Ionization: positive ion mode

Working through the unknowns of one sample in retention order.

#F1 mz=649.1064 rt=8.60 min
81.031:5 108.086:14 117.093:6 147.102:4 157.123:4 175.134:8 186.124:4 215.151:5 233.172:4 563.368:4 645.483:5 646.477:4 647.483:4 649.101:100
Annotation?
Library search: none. Formula: undetermined.

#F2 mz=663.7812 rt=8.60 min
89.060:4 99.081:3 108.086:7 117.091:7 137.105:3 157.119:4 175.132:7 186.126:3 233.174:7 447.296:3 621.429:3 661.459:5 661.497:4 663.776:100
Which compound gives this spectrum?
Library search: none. Formula: undetermined. Fragments with one fitting formula: 117.091 C6H13O2+.

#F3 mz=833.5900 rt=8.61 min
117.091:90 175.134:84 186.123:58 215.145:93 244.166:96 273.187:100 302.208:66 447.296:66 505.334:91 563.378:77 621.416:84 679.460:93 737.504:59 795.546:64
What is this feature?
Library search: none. Formula: undetermined. Fragments with one fitting formula: 117.091 C6H13O2+.

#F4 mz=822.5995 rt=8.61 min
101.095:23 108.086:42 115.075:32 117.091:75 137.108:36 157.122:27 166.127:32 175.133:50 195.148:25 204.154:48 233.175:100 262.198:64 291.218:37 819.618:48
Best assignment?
Ion formula probably C47H85NO8P+.
Annotated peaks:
101.095 = C6H13O+
115.075 = C6H11O2+
117.091 = C6H13O2+
157.122 = C9H17O2+
175.133 = C9H19O3+
233.175 = C12H25O4+
291.218 = C18H29NO2+•

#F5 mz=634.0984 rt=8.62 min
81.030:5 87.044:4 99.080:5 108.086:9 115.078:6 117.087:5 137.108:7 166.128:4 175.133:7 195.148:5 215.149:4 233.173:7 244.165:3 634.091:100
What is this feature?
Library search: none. Formula: undetermined. Fragments with one fitting formula: 137.108 C8H13N2+, 87.044 C4H7O2+.

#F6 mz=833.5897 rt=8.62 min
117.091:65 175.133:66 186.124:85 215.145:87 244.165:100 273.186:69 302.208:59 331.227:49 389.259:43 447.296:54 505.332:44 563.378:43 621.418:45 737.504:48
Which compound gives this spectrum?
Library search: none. Formula: undetermined. Fragments with one fitting formula: 117.091 C6H13O2+.

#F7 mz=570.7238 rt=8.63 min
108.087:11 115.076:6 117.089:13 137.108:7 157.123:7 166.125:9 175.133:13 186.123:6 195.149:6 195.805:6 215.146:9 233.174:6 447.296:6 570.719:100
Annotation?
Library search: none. Formula: undetermined. Fragments with one fitting formula: 137.108 C8H13N2+, 115.076 C6H11O2+.

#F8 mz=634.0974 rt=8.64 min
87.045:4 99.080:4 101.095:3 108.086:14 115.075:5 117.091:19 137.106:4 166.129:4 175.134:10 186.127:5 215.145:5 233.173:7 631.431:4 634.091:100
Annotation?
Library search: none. Formula: undetermined. Fragments with one fitting formula: 137.106 C8H13N2+, 117.091 C6H13O2+, 115.075 C6H11O2+, 99.080 C6H11O+.

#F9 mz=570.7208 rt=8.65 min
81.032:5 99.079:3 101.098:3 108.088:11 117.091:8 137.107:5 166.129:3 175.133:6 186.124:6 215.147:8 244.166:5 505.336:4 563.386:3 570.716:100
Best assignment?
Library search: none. Formula: undetermined. Fragments with one fitting formula: 137.107 C8H13N2+, 117.091 C6H13O2+.

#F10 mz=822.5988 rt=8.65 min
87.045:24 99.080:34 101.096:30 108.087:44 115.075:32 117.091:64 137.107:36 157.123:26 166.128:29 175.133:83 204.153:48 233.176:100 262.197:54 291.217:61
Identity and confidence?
Ion formula probably C47H85NO8P+. A better scan would help confirm this. Estimated probability 0.73.
Annotated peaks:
87.045 = C4H7O2+
99.080 = C6H11O+
101.096 = C6H13O+
115.075 = C6H11O2+
117.091 = C6H13O2+
157.123 = C9H17O2+
175.133 = C9H19O3+
291.217 = C15H31O5+

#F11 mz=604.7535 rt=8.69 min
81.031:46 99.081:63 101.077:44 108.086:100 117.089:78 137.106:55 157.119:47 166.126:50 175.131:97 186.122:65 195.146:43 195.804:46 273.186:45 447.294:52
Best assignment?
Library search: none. Formula: undetermined. Fragments with one fitting formula: 137.106 C8H13N2+, 99.081 C6H11O+.

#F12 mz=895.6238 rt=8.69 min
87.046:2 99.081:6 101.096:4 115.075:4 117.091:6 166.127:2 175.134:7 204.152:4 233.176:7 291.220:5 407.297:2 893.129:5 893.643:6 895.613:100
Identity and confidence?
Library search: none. Formula: undetermined. Fragments with one fitting formula: 117.091 C6H13O2+, 115.075 C6H11O2+, 101.096 C6H13O+, 99.081 C6H11O+.

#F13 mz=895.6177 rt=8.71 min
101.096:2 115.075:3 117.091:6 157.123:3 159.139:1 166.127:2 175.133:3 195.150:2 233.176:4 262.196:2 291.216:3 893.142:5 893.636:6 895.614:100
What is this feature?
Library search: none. Formula: undetermined. Fragments with one fitting formula: 117.091 C6H13O2+, 115.075 C6H11O2+, 101.096 C6H13O+.

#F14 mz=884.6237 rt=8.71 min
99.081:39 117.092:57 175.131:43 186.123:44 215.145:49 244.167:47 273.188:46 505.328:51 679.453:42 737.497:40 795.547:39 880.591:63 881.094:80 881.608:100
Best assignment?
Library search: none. Formula: undetermined.

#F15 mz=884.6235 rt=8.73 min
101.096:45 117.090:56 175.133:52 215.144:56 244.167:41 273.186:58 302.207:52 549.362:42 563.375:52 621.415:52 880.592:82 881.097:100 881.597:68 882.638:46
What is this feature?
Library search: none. Formula: undetermined. Fragments with one fitting formula: 101.096 C6H13O+.

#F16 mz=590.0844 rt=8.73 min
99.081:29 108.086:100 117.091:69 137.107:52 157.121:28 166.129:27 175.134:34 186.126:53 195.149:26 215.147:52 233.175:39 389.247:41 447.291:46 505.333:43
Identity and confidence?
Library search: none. Formula: undetermined. Fragments with one fitting formula: 137.107 C8H13N2+, 117.091 C6H13O2+.

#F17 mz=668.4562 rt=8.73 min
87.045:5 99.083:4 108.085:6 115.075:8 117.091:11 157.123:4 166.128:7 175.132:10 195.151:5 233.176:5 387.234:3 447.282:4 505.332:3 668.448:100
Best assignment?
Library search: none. Formula: undetermined. Fragments with one fitting formula: 157.123 C9H17O2+, 115.075 C6H11O2+.

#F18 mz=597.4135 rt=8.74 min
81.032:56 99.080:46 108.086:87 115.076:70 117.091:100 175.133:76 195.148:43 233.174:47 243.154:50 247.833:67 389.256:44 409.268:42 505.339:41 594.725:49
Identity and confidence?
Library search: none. Formula: undetermined. Fragments with one fitting formula: 117.091 C6H13O2+, 115.076 C6H11O2+.

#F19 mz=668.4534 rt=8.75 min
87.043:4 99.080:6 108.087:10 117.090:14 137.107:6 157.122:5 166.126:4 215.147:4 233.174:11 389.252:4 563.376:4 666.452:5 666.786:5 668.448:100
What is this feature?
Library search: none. Formula: undetermined. Fragments with one fitting formula: 137.107 C8H13N2+, 87.043 C4H7O2+.

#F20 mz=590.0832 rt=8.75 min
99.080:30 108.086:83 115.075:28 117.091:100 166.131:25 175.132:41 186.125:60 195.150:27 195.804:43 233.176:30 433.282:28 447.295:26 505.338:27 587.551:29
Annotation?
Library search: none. Formula: undetermined. Fragments with one fitting formula: 117.091 C6H13O2+, 115.075 C6H11O2+, 99.080 C6H11O+.

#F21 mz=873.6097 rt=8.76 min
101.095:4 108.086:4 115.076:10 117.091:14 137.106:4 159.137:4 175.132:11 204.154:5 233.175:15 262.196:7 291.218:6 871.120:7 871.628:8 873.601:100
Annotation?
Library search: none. Formula: undetermined. Fragments with one fitting formula: 159.137 C9H19O2+, 117.091 C6H13O2+, 115.076 C6H11O2+.

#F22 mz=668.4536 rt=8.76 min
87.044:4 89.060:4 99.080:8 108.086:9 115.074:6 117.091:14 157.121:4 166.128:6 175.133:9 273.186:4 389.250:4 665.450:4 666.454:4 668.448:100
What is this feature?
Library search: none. Formula: undetermined. Fragments with one fitting formula: 117.091 C6H13O2+, 99.080 C6H11O+, 89.060 C4H9O2+, 87.044 C4H7O2+.

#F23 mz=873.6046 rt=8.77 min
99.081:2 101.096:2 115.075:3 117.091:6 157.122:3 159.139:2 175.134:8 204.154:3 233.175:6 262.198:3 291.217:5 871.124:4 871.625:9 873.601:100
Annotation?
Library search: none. Formula: undetermined. Fragments with one fitting formula: 157.122 C9H17O2+, 117.091 C6H13O2+, 115.075 C6H11O2+, 101.096 C6H13O+, 99.081 C6H11O+.

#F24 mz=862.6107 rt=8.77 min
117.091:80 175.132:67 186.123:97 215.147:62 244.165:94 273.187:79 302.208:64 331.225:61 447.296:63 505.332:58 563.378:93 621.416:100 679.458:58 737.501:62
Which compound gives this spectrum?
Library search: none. Formula: undetermined. Fragments with one fitting formula: 117.091 C6H13O2+.

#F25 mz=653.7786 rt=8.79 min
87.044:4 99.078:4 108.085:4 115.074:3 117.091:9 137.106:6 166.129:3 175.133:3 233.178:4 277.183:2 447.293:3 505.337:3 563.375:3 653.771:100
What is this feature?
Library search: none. Formula: undetermined. Fragments with one fitting formula: 117.091 C6H13O2+, 87.044 C4H7O2+.

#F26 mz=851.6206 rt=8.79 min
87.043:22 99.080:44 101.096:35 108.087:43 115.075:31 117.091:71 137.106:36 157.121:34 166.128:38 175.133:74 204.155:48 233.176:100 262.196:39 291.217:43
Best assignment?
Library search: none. Formula: undetermined. Fragments with one fitting formula: 137.106 C8H13N2+, 117.091 C6H13O2+, 115.075 C6H11O2+, 101.096 C6H13O+, 87.043 C4H7O2+.

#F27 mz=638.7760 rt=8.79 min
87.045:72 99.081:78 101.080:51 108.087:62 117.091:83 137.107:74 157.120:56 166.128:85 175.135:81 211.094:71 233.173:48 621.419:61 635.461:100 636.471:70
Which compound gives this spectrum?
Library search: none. Formula: undetermined. Fragments with one fitting formula: 137.107 C8H13N2+, 117.091 C6H13O2+, 99.081 C6H11O+.

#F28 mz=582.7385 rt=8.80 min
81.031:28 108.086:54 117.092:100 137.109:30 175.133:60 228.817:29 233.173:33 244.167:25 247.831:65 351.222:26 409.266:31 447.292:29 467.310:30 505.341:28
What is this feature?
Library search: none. Formula: undetermined.

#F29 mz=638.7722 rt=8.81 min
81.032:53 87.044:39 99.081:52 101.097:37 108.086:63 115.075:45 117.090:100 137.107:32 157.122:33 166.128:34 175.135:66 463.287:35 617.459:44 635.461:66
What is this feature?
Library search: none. Formula: undetermined. Fragments with one fitting formula: 157.122 C9H17O2+, 137.107 C8H13N2+, 115.075 C6H11O2+, 87.044 C4H7O2+.
